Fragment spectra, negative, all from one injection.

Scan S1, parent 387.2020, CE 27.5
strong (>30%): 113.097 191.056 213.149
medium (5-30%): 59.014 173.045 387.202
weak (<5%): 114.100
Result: By mass alone: 113.097 C7H13O-, 59.014 C2H3O2-. No formula scored well. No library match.

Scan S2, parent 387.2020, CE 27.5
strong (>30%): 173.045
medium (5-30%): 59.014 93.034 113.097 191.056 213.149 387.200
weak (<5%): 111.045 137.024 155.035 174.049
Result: By mass alone: 113.097 C7H13O-, 93.034 C6H5O-, 59.014 C2H3O2-. No formula scored well. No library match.

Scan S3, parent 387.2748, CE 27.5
strong (>30%): 59.014 [C2H3O2-]
Result: Ion formula probably C21H39O6-. Confidence 0.82.

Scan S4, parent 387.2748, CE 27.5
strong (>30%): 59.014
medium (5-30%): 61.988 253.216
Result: By mass alone: 59.014 C2H3O2-. Candidate ion formulas, none certain: C21H39O6- (43% of fragment height). Top candidate: [M-H]- of C21H40O6. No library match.

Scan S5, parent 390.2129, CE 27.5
strong (>30%): 61.988
medium (5-30%): 59.014 [C2H3O2-]
Result: Ion formula probably C18H32NO8-. Confidence 0.81.

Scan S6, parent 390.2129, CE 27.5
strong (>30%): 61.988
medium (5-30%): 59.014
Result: By mass alone: 59.014 C2H3O2-. Candidate ion formulas, none certain: C18H32NO8- (95% of fragment height). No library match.

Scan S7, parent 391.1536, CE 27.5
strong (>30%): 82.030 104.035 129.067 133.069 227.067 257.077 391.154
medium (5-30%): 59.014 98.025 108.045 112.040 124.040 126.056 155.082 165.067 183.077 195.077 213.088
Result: By mass alone: 129.067 C5H9N2O2-, 126.056 C6H8NO2-, 112.040 C5H6NO2-, 108.045 C6H6NO-, 104.035 C3H6NO3-, 98.025 C4H4NO2-, 82.030 C4H4NO-, 59.014 C2H3O2-. No formula scored well. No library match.

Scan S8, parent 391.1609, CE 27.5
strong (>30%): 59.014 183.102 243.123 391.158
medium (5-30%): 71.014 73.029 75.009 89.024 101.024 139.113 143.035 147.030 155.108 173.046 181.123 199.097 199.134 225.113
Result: By mass alone: 155.108 C9H15O2-, 147.030 C5H7O5-, 139.113 C9H15O-, 101.024 C4H5O3-, 89.024 C3H5O3-, 75.009 C2H3O3-, 73.029 C3H5O2-, 71.014 C3H3O2-, 59.014 C2H3O2-. No formula scored well. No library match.

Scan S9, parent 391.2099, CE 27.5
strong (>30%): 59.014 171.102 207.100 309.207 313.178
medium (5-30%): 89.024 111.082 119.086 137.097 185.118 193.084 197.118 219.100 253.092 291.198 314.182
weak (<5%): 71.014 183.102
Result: By mass alone: 111.082 C7H11O-, 89.024 C3H5O3-, 59.014 C2H3O2-. No formula scored well. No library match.

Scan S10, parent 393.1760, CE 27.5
strong (>30%): 59.014 [C2H3O2-] 71.014 [C3H3O2-] 89.024 [C3H5O3-] 101.024 [C4H5O3-] 149.045 [C5H9O5-]
medium (5-30%): 73.029 [C3H5O2-] 85.029 [C4H5O2-] 99.009 [C4H3O3-] 113.024 [C5H5O3-] 119.035 [C4H7O4-] 131.035 [C5H7O4-] 179.056 [C6H11O6-] 191.056 [C7H11O6-] 393.176 [precursor]
weak (<5%): 143.035 [C6H7O4-] 161.045 [C6H9O5-]
Result: Likely formula C17H30O10 ([M-H]-, ion C17H29O10-). Likely class: Fatty Acyls. Confidence 0.96.
Ranked candidates for C17H30O10 [M-H]-: 23% CCC=CCCOC1OC(COC2OCC(O)(CO)C2O)C(O)C(O)C1O; 77% none of these

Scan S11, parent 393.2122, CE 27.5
strong (>30%): 59.014 [C2H3O2-] 71.014 [C3H3O2-] 89.024 [C3H5O3-] 213.149 [C12H21O3-]
medium (5-30%): 61.988 85.029 [C4H5O2-] 101.024 [C4H5O3-] 113.024 [C5H5O3-] 119.035 [C4H7O4-] 149.061 [C9H9O2-] 161.045 [C6H9O5-] 179.056 [C6H11O6-] 183.139 [C11H19O2-] 195.138 214.152
Result: Likely formula C18H34O9 ([M-H]-, ion C18H33O9-). Confidence 0.73.

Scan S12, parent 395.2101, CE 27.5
strong (>30%): 96.960 [HO4S-] 395.210 [precursor]
Result: Ion formula probably C18H35O7S-. Confidence 0.67.
Ranked candidates for C18H36O7S [M-H]-: 9% 10-hydroxy-9-sulfooxyoctadecanoic acid, CCCCCCCCC(O)C(CCCCCCCC(=O)O)OS(=O)(=O)O; 7% 9-hydroxy-10-sulfooxyoctadecanoic acid, CCCCCCCCC(OS(=O)(=O)O)C(O)CCCCCCCC(=O)O; 84% none of these

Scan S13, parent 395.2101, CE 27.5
strong (>30%): 96.960 [HO4S-] 395.210 [precursor]
Result: Ion formula probably C18H35O7S-. Confidence 0.67.
Ranked candidates for C18H36O7S [M-H]-: 9% 10-hydroxy-9-sulfooxyoctadecanoic acid, CCCCCCCCC(O)C(CCCCCCCC(=O)O)OS(=O)(=O)O; 7% 9-hydroxy-10-sulfooxyoctadecanoic acid, CCCCCCCCC(OS(=O)(=O)O)C(O)CCCCCCCC(=O)O; 84% none of these

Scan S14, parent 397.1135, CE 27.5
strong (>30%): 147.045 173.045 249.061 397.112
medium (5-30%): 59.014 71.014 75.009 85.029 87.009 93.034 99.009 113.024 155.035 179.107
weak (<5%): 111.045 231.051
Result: By mass alone: 113.024 C5H5O3-, 99.009 C4H3O3-, 93.034 C6H5O-, 87.009 C3H3O3-, 85.029 C4H5O2-, 75.009 C2H3O3-, 71.014 C3H3O2-, 59.014 C2H3O2-. Candidate ion formulas, none certain: C12H22N4O9P- (97% of fragment height). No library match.

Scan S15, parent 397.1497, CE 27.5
strong (>30%): 173.045 [C7H9O5-]
medium (5-30%): 93.034 [C6H5O-] 179.107 [C11H15O2-] 397.149 [precursor]
weak (<5%): 67.019 [C4H3O-] 111.045 [C6H7O2-] 137.024 [C7H5O3-] 155.035 [C7H7O4-] 174.049
Result: Ion formula probably C19H25O9-. Confidence 0.51.

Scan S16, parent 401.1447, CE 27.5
strong (>30%): 59.014 [C2H3O2-] 179.071 [C10H11O3-]
medium (5-30%): 146.037 [C9H6O2-•] 161.060 [C10H9O2-] 164.048 [C9H8O3-•]
Result: [M+CH3COO]- of C16H22O8; a weak lead is coniferin, COc1cc(C=CCO)ccc1OC1OC(CO)C(O)C(O)C1O or something close to it. Likely class: Organooxygen compounds. Confidence 0.65.
Ranked candidates for C16H22O8 [M+CH3COO]-: 65% coniferin, COc1cc(C=CCO)ccc1OC1OC(CO)C(O)C(O)C1O; 3% COc1ccc(C=CCO)cc1OC1OC(CO)C(O)C(O)C1O; 32% none of these

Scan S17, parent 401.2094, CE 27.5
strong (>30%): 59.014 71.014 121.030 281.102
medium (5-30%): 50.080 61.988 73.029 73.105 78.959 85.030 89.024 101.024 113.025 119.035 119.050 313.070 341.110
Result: By mass alone: 113.025 C5H5O3-, 101.024 C4H5O3-, 89.024 C3H5O3-, 85.030 C4H5O2-, 73.029 C3H5O2-, 71.014 C3H3O2-, 59.014 C2H3O2-. No formula scored well. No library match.

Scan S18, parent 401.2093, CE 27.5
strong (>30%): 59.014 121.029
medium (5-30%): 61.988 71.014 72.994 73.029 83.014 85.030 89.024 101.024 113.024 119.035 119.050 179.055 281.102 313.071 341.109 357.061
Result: By mass alone: 121.029 C7H5O2-, 119.050 C8H7O-, 119.035 C4H7O4-, 113.024 C5H5O3-, 101.024 C4H5O3-, 89.024 C3H5O3-, 85.030 C4H5O2-, 83.014 C4H3O2-, 73.029 C3H5O2-, 72.994 C2HO3-, 71.014 C3H3O2-, 59.014 C2H3O2-. Candidate ion formulas, none certain: C14H35N4O5P2- (87% of fragment height). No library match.

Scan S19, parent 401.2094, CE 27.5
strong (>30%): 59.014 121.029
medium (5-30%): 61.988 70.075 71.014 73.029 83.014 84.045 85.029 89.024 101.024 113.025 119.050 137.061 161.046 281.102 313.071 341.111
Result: By mass alone: 121.029 C7H5O2-, 119.050 C8H7O-, 113.025 C5H5O3-, 101.024 C4H5O3-, 89.024 C3H5O3-, 85.029 C4H5O2-, 84.045 C4H6NO-, 83.014 C4H3O2-, 73.029 C3H5O2-, 71.014 C3H3O2-, 59.014 C2H3O2-. Candidate ion formulas, none certain: C14H35N4O5P2- (86% of fragment height). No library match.

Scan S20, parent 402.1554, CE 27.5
strong (>30%): 164.071 [C9H10NO2-] 178.087 [C10H12NO2-] 208.097 [C11H14NO3-] 282.098 [C13H16NO6-]
medium (5-30%): 59.014 [C2H3O2-] 106.066 [C7H8N-] 118.066 [C8H8N-] 119.050 [C8H7O-] 135.045 [C8H7O2-] 136.077 [C8H10NO-] 146.061 [C9H8NO-] 148.077 [C9H10NO-] 176.072 [C10H10NO2-] 179.071 [C10H11O3-] 188.071 [C11H10NO2-] 194.082 [C10H12NO3-] 220.097 238.108
Result: Likely formula C21H25NO7 ([M-H]-, ion C21H24NO7-). Confidence 0.80.

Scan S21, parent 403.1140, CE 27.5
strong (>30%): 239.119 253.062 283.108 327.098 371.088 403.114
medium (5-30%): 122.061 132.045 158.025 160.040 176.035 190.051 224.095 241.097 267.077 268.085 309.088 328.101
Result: Likely formula C19H20N2O8 ([M-H]-, ion C19H19N2O8-).

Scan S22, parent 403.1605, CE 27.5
strong (>30%): 59.014 [C2H3O2-] 197.118 [C11H17O3-] 241.108 [C12H17O5-]
medium (5-30%): 71.014 [C3H3O2-] 89.024 [C3H5O3-] 101.024 [C4H5O3-] 121.029 [C7H5O2-] 137.097 [C9H13O-] 179.108 [C11H15O2-] 181.087 [C10H13O3-] 223.096 242.111 403.160 [precursor]
weak (<5%): 113.025 [C5H5O3-]
Result: [M-H]- of C18H28O10; a weak lead is CC(=CC=CCC(C)C(O)CC(=O)O)C(=O)OC1OC(CO)C(O)C(O)C1O or something close to it. Confidence 0.50.

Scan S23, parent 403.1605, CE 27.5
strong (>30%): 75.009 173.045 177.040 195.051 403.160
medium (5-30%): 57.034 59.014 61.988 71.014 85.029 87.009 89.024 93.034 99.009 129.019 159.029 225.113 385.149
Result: By mass alone: 99.009 C4H3O3-, 93.034 C6H5O-, 89.024 C3H5O3-, 87.009 C3H3O3-, 85.029 C4H5O2-, 75.009 C2H3O3-, 71.014 C3H3O2-, 59.014 C2H3O2-, 57.034 C3H5O-. No formula scored well. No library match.

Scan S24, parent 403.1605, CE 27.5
strong (>30%): 59.014 [C2H3O2-] 197.118 [C11H17O3-] 241.108 [C12H17O5-]
medium (5-30%): 71.014 [C3H3O2-] 89.024 [C3H5O3-] 101.024 [C4H5O3-] 121.029 [C7H5O2-] 137.097 [C9H13O-] 179.108 [C11H15O2-] 181.087 [C10H13O3-] 223.096 242.111 403.160 [precursor]
weak (<5%): 113.025 [C5H5O3-]
Result: [M-H]- of C18H28O10; a weak lead is CC(=CC=CCC(C)C(O)CC(=O)O)C(=O)OC1OC(CO)C(O)C(O)C1O or something close to it. Confidence 0.50.

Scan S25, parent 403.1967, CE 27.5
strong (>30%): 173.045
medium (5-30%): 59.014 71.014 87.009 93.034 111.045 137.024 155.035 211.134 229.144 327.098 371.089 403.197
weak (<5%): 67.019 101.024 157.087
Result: By mass alone: 111.045 C6H7O2-, 93.034 C6H5O-, 87.009 C3H3O3-, 71.014 C3H3O2-, 59.014 C2H3O2-. No formula scored well. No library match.

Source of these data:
Species named by the depositors: Osmanthus fragrans
Acquired on: Q Exactive
Title: Reference metabolome of Osmanthus fragrans, several tissues, redundant spectra removed
